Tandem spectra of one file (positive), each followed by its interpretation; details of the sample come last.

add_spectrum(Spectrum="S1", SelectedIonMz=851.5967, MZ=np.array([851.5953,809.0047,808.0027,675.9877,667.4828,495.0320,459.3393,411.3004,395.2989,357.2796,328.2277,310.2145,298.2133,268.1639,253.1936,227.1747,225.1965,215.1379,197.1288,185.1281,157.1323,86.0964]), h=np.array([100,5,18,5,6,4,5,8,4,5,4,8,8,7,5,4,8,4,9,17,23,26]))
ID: By mass alone: 86.0964 C5H12N+. It comes off at 4.5 min.

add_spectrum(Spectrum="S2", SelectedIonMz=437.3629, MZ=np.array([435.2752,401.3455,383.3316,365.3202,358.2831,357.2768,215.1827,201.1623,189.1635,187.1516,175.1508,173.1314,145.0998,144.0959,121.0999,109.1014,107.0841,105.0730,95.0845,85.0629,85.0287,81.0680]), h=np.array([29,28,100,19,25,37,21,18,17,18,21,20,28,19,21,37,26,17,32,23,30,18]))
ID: Fragment formulas: 383.3316 C27H43O+, 109.1014 C8H13+. The ion is C27H49O4+. It comes off at 4.5 min.

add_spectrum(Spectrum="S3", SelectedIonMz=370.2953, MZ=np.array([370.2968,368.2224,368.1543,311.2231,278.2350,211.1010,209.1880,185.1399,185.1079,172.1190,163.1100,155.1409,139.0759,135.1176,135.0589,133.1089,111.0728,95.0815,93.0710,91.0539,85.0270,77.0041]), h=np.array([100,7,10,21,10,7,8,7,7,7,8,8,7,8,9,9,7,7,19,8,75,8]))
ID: Assigned ions: 139.0759 C8H11O2+, 135.1176 C10H15+, 91.0539 C7H7+. Ion formula probably C21H40NO4+. It comes off at 4.6 min.

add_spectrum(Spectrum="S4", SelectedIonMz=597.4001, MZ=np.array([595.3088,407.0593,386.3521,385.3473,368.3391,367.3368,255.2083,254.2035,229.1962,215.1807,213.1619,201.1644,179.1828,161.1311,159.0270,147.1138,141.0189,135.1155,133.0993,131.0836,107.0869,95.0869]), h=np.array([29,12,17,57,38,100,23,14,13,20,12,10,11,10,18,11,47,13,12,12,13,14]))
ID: Assigned ions: 385.3473 C27H45O+, 367.3368 C27H43+. Ion C33H57O9+, likely [M+H]+ of C33H56O9; structure open. It comes off at 4.6 min.

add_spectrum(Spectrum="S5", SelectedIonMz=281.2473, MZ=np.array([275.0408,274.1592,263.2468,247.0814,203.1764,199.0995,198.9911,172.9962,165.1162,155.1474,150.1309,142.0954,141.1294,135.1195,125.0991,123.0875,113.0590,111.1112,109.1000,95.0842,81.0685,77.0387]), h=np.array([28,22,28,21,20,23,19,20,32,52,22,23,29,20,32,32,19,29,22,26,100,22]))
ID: Peaks explained: 113.0590 C6H9O2+, 109.1000 C8H13+, 77.0387 C6H5+. Ion formula probably C18H33O2+. Much of the strong signal is not assigned to this ion. It comes off at 4.8 min.

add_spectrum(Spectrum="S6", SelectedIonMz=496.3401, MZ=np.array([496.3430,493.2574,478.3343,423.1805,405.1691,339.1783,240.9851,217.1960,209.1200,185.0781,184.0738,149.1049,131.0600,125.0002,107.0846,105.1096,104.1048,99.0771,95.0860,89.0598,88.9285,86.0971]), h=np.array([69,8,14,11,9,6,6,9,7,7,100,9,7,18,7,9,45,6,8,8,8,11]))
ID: By mass alone: 131.0600 C8H7N2+, 95.0860 C7H11+, 89.0598 C4H9O2+. It comes off at 5.2 min.

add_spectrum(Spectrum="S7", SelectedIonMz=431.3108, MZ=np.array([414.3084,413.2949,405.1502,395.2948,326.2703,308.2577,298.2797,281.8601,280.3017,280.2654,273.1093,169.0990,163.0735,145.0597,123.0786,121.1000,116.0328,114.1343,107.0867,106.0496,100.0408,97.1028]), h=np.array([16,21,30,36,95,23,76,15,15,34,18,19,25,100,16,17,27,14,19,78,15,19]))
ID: Fragment formulas: 308.2577 C19H34NO2+, 145.0597 C5H9N2O3+, 121.1000 C9H13+, 106.0496 C3H8NO3+. Ion formula probably C22H43N2O6+. It comes off at 5.2 min.

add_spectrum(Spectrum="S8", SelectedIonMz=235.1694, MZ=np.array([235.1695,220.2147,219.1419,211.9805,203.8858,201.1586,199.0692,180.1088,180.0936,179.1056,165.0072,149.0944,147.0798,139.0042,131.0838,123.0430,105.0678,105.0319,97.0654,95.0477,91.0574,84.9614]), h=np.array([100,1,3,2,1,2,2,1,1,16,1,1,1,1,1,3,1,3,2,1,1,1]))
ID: Fragments: 179.1056 C11H15O2+, 123.0430 C7H7O2+, 97.0654 C6H9O+. Ion C15H23O2+, likely [M+H]+ of C15H22O2; structure open. (p = 0.85). It comes off at 5.2 min.

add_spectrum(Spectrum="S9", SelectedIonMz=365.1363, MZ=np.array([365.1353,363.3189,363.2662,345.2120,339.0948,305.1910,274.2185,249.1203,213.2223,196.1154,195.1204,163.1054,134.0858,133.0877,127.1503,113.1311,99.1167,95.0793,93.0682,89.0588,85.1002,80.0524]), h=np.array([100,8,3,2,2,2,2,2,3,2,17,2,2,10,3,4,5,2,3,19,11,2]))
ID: Ion formula probably C20H22NaO5+. This ion alone may not settle the call. It comes off at 5.7 min.

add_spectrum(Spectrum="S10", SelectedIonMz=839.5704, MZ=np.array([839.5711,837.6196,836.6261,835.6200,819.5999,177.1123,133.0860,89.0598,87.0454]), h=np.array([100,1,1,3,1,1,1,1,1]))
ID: By mass alone: 133.0860 C6H13O3+, 89.0598 C4H9O2+. It comes off at 5.9 min.

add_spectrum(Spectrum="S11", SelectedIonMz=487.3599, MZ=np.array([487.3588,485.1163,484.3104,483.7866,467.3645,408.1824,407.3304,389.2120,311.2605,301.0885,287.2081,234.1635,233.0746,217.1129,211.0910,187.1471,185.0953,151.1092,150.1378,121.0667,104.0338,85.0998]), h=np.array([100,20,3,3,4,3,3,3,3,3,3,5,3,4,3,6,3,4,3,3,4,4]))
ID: By mass alone: 104.0338 C3H6NO3+. It comes off at 6.5 min.

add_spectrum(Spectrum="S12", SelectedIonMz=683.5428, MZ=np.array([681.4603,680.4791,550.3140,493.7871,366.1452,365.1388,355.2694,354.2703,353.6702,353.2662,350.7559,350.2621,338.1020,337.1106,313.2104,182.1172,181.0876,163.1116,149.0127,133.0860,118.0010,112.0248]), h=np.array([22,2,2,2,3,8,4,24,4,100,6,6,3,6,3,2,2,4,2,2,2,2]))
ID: The ion is C38H76NaO8+. This scan alone may not settle the call. (p = 0.97). It comes off at 6.7 min.

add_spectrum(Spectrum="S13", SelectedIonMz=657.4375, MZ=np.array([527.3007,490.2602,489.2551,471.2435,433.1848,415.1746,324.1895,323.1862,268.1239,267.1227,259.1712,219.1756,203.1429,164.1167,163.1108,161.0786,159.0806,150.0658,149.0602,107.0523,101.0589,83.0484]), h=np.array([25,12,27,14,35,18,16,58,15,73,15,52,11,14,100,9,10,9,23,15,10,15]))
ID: Tentatively CC(C)(C)c1cc(CCC(=O)OCC(CO)(CO)COC(=O)CCc2cc(C(C)(C)C)c(O)c(C(C)(C)C)c2)cc(C(C)(C)C)c1O (C39H60O8, [M+H]+). Likely class: Benzene and substituted derivatives. (p = 0.55). It comes off at 6.9 min.
Ranked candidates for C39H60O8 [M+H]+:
CC(C)(C)c1cc(CCC(=O)OCC(CO)(CO)COC(=O)CCc2cc(C(C)(C)C)c(O)c(C(C)(C)C)c2)cc(C(C)(C)C)c1O, p=55%
CC(C)(C)c1cc(CCC(=O)OCC(C)(COC(=O)CCc2cc(C(C)(C)C)c(O)c(C(C)(C)C)c2)C(O)O)cc(C(C)(C)C)c1O, p=4%
something else, p=41%

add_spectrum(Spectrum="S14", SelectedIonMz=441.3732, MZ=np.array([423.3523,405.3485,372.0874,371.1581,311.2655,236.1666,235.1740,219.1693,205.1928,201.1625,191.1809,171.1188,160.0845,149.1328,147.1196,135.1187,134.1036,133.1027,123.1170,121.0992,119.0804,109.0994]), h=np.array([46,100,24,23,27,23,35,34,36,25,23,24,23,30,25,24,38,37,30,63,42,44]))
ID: Assigned ions: 149.1328 C11H17+, 123.1170 C9H15+. Ion formula probably C30H49O2+. Much of the strong signal is not assigned to this ion. It comes off at 7.1 min.

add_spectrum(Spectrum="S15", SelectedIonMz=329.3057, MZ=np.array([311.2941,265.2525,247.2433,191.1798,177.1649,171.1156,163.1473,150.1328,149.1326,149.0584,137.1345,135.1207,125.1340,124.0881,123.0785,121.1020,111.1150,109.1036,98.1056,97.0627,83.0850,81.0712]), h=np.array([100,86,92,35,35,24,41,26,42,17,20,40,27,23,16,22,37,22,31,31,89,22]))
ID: Peaks explained: 311.2941 C20H39O2+, 265.2525 C18H33O+, 83.0850 C6H11+. Ion C20H41O3+, likely [M+H]+ of C20H40O3; structure open. It comes off at 7.2 min.

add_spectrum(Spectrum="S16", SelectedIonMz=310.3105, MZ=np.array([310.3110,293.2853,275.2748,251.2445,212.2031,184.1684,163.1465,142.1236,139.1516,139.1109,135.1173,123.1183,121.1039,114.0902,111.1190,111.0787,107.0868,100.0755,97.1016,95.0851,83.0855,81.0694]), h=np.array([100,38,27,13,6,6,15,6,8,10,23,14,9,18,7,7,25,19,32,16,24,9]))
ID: Peaks explained: 135.1173 C10H15+, 100.0755 C5H10NO+, 97.1016 C7H13+, 83.0855 C6H11+. The ion is C20H40NO+. It comes off at 7.4 min.

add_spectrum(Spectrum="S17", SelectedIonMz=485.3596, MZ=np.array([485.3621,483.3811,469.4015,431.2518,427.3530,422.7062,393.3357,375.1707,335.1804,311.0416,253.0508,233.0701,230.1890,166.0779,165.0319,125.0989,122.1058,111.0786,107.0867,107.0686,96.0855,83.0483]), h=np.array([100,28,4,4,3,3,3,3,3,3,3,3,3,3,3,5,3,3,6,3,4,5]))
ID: The ion is C29H50NaO4+. This ion alone may not settle the call. It comes off at 7.5 min.

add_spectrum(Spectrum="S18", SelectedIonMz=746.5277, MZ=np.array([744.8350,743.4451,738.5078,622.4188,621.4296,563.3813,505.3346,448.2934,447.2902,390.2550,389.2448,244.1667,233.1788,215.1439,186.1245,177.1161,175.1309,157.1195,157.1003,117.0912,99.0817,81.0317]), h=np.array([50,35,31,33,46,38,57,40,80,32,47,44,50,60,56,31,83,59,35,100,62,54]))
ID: By mass alone: 157.1003 C12H13+, 117.0912 C6H13O2+. It comes off at 8.2 min.

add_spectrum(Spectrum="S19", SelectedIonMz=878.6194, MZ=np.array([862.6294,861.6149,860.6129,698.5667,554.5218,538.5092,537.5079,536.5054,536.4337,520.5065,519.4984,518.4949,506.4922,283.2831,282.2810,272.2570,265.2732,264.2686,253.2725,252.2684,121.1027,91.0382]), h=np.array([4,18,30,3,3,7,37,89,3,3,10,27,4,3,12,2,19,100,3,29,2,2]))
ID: A weak lead: Hex2Cer 34:1;O3, C46H87NO14, [M+H]+. It comes off at 8.2 min.

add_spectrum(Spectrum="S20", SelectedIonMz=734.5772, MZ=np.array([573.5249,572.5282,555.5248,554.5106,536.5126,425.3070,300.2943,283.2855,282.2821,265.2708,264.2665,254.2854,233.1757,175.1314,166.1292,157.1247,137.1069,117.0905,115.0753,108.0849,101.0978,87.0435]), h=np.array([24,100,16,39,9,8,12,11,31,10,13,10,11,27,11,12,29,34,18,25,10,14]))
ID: Ion formula probably C40H80NO10+. This scan alone may not settle the call. It comes off at 8.2 min.

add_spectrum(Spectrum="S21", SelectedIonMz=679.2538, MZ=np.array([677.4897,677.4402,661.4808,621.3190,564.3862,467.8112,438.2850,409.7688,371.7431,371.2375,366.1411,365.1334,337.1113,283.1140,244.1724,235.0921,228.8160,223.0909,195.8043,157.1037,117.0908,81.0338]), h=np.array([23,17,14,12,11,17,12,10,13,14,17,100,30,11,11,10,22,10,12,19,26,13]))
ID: By mass alone: 117.0908 C6H13O2+, 81.0338 C5H5O+. It comes off at 8.2 min.

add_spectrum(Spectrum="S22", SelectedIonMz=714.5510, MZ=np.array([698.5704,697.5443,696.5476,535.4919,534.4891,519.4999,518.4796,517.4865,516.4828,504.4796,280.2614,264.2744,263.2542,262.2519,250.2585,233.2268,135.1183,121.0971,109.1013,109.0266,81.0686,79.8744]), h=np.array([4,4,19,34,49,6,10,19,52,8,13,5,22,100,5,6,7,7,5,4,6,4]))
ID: A weak lead: HexCer 34:2;O3, C40H75NO9, [M+H]+. This scan alone may not settle the call. (p = 0.69). It comes off at 8.2 min.

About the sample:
Sample origin: Homo sapiens
Mass spectrometer: maXis
Material: stool
Treatment: antibiotic use within <1 month
Extract: 90% EtOH
Clinical group: vaginal birth
Title: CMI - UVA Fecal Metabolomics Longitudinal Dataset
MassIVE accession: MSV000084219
